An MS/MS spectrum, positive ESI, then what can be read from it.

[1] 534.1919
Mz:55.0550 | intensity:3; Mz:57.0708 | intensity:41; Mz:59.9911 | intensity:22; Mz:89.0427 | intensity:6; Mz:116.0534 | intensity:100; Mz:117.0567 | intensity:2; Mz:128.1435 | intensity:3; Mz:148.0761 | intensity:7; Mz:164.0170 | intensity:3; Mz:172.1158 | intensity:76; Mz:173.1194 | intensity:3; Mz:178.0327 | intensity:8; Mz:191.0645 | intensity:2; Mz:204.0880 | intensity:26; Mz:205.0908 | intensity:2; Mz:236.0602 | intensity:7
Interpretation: Fragments with one fitting formula: 57.0708 C4H9+. Tentative formulas, best first: C25H32N3O8S+, score 0.10. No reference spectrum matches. tR 28.0 min.

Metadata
Source given for the study: environmental samples
Material: fracking fluid
Method: hydroxyl derivatization
Project: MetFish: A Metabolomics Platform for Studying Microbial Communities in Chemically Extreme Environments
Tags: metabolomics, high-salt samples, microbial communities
